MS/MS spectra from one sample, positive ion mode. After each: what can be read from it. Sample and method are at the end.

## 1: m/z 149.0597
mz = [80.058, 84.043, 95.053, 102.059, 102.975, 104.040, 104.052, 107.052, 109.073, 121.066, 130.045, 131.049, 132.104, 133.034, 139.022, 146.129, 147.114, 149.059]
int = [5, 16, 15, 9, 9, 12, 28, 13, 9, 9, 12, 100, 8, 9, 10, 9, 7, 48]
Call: Ion C9H9O2+, likely [M+H]+ of C9H8O2; structure open. Elutes at 0.7 min.

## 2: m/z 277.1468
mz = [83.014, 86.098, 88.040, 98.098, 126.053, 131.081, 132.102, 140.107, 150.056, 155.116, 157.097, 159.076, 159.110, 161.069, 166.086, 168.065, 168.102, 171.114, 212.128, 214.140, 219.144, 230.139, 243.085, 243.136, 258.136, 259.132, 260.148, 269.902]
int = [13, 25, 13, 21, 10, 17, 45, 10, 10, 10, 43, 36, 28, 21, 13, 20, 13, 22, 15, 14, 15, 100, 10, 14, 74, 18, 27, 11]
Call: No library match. No confident formula. Small ions: 83.014 C4H3O2+. Elutes at 0.7 min.

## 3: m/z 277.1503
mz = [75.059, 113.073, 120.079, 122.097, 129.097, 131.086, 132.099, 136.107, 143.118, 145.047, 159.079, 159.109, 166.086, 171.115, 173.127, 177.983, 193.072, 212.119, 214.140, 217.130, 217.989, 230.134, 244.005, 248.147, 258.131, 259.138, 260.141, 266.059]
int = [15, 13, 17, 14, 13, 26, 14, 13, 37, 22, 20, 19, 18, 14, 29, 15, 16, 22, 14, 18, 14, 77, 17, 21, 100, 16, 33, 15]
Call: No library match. No confident formula. Neutral losses: C2H4O2 to 217.130. Small ions: 143.118 C7H15N2O+, 122.097 C8H12N+. Elutes at 0.8 min.

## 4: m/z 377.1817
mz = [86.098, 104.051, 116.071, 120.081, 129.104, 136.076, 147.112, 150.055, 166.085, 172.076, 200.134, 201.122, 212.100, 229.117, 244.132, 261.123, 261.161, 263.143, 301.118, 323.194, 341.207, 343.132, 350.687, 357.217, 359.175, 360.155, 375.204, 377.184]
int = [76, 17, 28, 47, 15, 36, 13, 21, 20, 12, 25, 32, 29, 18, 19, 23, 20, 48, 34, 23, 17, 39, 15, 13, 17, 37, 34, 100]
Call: Best ion formula, uncertain: C18H25N4O5+. This spectrum alone may not be enough to confirm it. Estimated probability 0.50. Elutes at 2.2 min.
Possible structures for C18H24N4O5 [M+H]+ (probability): Asn-Pro-Phe, NC(=O)CC(N)C(=O)N1CCCC1C(=O)NC(Cc1ccccc1)C(=O)O, p=30%; other, p=70%
Peaks: 116.071 = C5H10NO2+; 120.081 = C8H10N+; 136.076 = C8H10NO+; 147.112 = C6H15N2O2+; 150.055 = C8H8NO2+; 166.085 = C9H12NO2+; 172.076 = C11H10NO+; 201.122 = C9H17N2O3+ (C9H8N2O2 lost); 229.117 = C10H17N2O4+ (C8H8N2O lost); 244.132 = C15H18NO2+ (C3H7N3O3 lost); 261.123 = C14H17N2O3+ (C4H8N2O2 lost); 261.161 = C15H21N2O2+ (C3H4N2O3 lost); 301.118 = C16H17N2O4+ (C2H8N2O lost); 360.155 = C18H22N3O5+ (NH3 lost); 377.184 = C18H25N4O5+ precursor

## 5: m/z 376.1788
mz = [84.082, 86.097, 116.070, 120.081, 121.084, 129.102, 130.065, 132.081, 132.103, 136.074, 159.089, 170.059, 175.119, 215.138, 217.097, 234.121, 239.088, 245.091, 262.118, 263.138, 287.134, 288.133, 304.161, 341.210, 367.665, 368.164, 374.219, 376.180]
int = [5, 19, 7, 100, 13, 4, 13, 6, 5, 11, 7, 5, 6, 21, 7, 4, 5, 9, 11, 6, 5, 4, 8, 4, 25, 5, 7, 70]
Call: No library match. No confident formula. Small ions: 132.081 C9H10N+, 130.065 C9H8N+, 120.081 C8H10N+, 116.070 C5H10NO2+, 86.097 C5H12N+, 84.082 C5H10N+. Elutes at 2.4 min.

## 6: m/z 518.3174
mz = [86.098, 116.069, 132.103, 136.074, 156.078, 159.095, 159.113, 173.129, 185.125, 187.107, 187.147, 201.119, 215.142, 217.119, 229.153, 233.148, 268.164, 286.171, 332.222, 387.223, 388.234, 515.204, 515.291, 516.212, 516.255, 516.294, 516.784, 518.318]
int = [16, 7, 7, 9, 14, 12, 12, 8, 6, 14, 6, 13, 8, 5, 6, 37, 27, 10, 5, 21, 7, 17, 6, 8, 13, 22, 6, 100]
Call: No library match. No confident formula. Small ions: 132.103 C6H14NO2+, 116.069 C5H10NO2+. Elutes at 2.8 min.

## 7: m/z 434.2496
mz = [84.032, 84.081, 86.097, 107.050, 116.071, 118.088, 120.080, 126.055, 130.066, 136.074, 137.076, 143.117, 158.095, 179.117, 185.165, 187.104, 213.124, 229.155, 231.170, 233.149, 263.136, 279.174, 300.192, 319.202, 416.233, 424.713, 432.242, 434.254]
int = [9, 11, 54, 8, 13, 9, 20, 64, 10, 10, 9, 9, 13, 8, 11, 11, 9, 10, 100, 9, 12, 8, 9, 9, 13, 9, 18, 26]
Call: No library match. No confident formula. Neutral losses: C8H13NO5 to 231.170. Small ions: 116.071 C5H10NO2+, 86.097 C5H12N+, 84.081 C5H10N+. Elutes at 3.0 min.

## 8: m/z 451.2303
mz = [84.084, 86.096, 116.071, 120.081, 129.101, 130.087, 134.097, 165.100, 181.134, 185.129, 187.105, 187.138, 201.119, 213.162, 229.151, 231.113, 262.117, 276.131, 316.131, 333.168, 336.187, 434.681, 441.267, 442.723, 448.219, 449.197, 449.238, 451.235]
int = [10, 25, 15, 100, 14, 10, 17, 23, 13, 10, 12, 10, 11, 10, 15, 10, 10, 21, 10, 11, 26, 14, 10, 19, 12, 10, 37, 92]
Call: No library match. No confident formula. Small ions: 134.097 C9H12N+, 120.081 C8H10N+, 116.071 C5H10NO2+, 86.096 C5H12N+. Elutes at 3.1 min.

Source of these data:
Source: Mus musculus
Instrument: maXis
Preparation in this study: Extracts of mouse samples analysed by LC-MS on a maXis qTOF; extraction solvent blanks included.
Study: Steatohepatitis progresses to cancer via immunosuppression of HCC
Tags: HCC, NAFLD, NASH
Accession: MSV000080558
